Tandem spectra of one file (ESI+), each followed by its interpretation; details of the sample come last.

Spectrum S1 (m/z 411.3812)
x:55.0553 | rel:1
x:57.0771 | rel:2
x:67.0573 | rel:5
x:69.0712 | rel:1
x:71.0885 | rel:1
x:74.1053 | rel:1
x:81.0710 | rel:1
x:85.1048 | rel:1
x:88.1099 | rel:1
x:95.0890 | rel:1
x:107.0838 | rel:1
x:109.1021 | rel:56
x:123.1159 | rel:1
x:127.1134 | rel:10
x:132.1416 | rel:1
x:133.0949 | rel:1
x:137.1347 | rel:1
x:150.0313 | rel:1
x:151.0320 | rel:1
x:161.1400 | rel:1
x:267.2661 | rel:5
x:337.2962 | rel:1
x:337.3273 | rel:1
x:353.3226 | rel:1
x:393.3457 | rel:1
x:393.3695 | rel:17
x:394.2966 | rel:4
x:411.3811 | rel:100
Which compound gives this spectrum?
Tentative composition C26H51O3+. This scan alone may not settle the call. (p = 0.78). Retention time: 4.6 min.

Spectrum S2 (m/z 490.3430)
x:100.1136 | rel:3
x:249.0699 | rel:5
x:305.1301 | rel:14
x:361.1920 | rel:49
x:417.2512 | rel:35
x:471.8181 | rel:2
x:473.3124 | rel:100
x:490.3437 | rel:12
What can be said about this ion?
Tentative composition C29H49NO3P+. This scan alone may not settle the call. Retention time: 4.7 min.

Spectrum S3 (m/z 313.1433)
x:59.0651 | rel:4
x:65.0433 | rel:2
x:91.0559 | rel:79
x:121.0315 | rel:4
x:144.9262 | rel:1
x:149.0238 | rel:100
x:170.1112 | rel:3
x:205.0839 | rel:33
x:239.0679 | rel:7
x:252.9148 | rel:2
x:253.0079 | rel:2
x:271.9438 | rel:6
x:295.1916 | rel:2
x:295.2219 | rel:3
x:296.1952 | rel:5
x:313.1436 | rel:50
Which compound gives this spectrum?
Composition C19H21O4+; not identified further. This scan alone may not settle the call. Retention time: 5.0 min.

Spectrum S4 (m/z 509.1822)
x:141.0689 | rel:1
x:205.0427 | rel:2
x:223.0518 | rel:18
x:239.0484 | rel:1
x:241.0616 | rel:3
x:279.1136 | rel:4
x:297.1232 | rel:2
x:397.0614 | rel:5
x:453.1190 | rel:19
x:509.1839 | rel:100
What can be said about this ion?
Likely metal adduct ion. (p = 0.66). Retention time: 4.7 min.

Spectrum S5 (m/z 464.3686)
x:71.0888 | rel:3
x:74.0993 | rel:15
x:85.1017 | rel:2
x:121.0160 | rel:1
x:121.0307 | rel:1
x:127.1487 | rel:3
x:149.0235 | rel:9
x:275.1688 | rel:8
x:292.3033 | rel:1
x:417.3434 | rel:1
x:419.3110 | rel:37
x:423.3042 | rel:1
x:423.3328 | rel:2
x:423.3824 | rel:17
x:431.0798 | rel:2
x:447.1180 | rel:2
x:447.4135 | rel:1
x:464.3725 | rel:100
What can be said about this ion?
Neutral losses: C2H7N to 419.3110. Tentative composition C28H50NO4+. This scan alone may not settle the call. Retention time: 5.0 min.

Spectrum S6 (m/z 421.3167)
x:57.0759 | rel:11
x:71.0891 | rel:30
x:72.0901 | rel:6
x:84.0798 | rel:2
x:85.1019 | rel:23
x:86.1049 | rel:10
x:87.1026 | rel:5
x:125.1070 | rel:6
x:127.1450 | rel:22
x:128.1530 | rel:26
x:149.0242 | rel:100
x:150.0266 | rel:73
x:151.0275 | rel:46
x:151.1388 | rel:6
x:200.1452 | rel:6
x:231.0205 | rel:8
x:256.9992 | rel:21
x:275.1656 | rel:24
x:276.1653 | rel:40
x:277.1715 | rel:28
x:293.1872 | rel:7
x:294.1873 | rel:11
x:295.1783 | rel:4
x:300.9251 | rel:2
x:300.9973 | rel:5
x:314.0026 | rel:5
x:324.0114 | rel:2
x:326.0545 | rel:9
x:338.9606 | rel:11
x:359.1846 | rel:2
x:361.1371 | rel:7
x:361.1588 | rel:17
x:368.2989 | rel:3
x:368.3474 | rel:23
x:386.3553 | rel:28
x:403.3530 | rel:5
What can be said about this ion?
Small ions: 125.1070 C7H13N2+, 85.1019 C6H13+. No confident formula. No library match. Retention time: 5.0 min.

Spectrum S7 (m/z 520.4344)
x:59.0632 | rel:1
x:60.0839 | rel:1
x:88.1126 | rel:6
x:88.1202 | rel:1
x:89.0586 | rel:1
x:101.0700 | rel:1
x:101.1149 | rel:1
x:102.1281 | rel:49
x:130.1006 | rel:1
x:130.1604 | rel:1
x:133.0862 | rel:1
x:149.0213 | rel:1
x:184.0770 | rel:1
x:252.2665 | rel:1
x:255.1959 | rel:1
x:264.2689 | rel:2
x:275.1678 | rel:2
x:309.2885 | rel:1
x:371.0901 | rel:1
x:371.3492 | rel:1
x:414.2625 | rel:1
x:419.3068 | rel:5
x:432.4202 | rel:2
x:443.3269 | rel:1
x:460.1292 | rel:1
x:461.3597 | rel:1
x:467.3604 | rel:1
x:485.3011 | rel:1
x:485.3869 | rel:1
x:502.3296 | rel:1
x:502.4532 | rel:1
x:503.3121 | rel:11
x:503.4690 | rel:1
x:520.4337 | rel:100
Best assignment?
Small ions: 102.1281 C6H16N+, 88.1126 C5H14N+. Formula candidates: C32H58NO4+ (score 0.47, explains 50%). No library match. Retention time: 5.0 min.

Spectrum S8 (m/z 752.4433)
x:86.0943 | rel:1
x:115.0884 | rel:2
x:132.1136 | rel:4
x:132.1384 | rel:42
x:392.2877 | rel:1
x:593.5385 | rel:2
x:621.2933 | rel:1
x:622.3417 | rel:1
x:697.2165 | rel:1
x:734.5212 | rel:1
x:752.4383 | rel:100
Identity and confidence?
Small ions: 132.1384 C7H18NO+, 132.1136 C5H14N3O+. No confident formula. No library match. Retention time: 4.7 min.

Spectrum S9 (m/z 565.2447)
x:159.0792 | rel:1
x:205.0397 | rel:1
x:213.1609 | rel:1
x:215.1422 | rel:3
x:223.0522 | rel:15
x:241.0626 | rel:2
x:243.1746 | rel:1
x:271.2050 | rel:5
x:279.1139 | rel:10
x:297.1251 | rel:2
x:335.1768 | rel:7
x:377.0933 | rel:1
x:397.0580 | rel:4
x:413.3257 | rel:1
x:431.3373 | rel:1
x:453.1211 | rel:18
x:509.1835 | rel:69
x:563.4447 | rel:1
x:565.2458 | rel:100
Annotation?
Neutral losses: C4H8 to 509.1835. Tentative composition C29H43O7P2+. (p = 0.58). Retention time: 4.7 min.

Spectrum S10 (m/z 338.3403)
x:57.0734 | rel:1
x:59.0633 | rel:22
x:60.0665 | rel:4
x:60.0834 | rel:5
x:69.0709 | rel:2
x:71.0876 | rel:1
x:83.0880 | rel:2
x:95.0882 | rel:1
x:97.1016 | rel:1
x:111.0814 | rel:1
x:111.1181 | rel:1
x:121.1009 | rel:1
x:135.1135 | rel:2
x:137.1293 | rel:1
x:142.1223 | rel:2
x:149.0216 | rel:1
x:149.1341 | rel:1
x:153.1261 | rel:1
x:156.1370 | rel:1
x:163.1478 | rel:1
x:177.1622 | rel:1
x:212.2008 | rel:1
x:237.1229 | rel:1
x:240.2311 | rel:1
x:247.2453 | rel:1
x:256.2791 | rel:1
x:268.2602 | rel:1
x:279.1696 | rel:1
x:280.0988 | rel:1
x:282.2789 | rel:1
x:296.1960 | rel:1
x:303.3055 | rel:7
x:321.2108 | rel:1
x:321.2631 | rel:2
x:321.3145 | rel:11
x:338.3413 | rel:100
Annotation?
Neutral losses: NH3 to 321.3145, H2O + NH3 to 303.3055. Composition C22H44NO+; not identified further. Retention time: 4.4 min.

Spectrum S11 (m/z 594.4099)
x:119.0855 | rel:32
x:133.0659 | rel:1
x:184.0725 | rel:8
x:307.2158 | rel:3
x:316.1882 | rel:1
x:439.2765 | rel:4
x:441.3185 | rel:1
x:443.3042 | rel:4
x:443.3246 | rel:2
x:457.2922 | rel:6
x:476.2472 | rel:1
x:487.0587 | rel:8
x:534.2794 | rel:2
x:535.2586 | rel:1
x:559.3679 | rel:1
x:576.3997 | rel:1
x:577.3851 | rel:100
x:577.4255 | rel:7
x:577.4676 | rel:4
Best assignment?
Neutral losses: NH3 to 577.3851. Small ions: 119.0855 C9H11+. Formula candidates: C32H56N3O7+ (score 0.85, explains 66%). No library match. Retention time: 4.4 min.

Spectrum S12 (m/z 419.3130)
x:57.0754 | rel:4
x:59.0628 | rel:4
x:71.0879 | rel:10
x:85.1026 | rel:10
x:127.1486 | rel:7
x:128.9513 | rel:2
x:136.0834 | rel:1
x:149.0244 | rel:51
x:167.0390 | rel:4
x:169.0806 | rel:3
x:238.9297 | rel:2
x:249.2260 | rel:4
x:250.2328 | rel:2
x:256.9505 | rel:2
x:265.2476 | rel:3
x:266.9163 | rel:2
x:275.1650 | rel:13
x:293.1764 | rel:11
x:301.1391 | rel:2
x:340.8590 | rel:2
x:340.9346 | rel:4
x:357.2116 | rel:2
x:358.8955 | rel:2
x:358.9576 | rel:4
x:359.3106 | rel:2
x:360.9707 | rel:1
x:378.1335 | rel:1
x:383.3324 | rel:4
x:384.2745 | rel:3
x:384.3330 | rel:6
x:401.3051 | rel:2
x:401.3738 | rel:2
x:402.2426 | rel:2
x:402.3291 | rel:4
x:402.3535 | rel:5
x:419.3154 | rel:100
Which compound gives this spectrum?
Likely formula C26H42O4 ([M+H]+, ion C26H43O4+). This scan alone may not settle the call. (p = 0.76). Retention time: 4.3 min.
Ranked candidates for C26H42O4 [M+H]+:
  Diisononyl phthalate, CC(C)CCCCCCOC(=O)c1ccccc1C(=O)OCCCCCCC(C)C: 12%
  2-(15-methylheptadecoxycarbonyl)benzoic acid, CCC(C)CCCCCCCCCCCCCCOC(=O)c1ccccc1C(=O)O: 11%
  2-(16-methylheptadecoxycarbonyl)benzoic acid, CC(C)CCCCCCCCCCCCCCCOC(=O)c1ccccc1C(=O)O: 8%
  bis(4,5-dimethylheptyl) benzene-1,2-dicarboxylate, CCC(C)C(C)CCCOC(=O)c1ccccc1C(=O)OCCCC(C)C(C)CC: 6%
  CCCCCCCCCCCCOC(=O)c1ccccc1C(=O)OC(C)C(C)(C)C: 4%
  something else: 59%

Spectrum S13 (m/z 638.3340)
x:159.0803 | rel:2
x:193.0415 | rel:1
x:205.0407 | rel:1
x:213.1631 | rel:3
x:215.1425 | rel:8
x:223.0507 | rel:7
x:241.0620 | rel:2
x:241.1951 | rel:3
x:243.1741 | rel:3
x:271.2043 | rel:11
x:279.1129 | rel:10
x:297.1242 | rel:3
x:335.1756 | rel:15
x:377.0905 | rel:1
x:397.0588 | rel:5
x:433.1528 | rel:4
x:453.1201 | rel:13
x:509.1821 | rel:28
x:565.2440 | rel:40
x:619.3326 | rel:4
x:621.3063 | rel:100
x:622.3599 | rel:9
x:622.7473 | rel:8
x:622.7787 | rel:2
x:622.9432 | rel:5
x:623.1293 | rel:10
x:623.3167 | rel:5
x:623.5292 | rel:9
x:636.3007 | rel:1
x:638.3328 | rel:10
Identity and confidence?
Neutral losses: NH3 to 621.3063. Tentative composition C33H54NO7P2+. (p = 0.59). Retention time: 4.8 min.
Ranked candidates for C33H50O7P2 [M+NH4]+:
  CC(C)(C)c1ccc(OP2OCC3(CO2)COP(=O)(Oc2ccc(C(C)(C)C)cc2C(C)(C)C)OC3)c(C(C)(C)C)c1: 39%
  something else: 61%

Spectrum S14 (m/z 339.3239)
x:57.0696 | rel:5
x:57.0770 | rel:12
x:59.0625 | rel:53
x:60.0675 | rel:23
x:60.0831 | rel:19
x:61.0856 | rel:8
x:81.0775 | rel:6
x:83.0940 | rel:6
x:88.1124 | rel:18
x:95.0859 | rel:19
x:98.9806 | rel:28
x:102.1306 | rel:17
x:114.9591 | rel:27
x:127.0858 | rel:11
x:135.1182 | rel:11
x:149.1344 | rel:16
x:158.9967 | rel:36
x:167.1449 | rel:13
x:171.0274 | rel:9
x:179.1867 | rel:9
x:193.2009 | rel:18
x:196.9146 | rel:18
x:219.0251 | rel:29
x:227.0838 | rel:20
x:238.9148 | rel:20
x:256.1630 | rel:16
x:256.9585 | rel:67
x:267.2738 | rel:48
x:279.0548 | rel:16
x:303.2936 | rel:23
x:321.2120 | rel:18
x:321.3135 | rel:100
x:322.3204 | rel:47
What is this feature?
Neutral losses: H2O to 321.3135. Tentative composition C22H43O2+. Retention time: 5.0 min.

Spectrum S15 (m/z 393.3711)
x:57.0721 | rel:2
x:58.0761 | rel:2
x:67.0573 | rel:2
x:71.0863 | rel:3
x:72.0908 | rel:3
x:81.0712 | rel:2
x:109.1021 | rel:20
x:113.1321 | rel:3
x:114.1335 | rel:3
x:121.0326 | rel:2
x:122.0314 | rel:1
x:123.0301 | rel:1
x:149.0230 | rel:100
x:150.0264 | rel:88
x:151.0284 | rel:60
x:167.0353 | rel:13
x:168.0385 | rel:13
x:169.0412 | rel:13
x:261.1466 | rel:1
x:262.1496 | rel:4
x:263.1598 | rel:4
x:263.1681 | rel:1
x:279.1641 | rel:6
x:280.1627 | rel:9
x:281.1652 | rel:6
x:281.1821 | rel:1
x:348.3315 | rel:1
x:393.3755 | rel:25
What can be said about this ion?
Tentative composition C26H49O2+. This ion alone may not settle the call. Much of the strong signal is not assigned to this ion. Retention time: 4.6 min.

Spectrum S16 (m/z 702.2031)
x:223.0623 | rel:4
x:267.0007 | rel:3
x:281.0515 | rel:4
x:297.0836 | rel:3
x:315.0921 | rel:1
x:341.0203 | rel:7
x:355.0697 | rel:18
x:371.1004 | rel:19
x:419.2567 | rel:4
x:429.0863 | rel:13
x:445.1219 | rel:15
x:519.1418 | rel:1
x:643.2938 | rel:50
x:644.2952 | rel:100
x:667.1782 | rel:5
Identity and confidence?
Likely siloxane background ion. (p = 0.95). Retention time: 4.8 min.

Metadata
Organism or sample type: Mus musculus
Time: 24 weeks of age
Strain: C57BL/6
Treatment: high-fat diet plus streptozotocin
Material: sciatic nerve
Title: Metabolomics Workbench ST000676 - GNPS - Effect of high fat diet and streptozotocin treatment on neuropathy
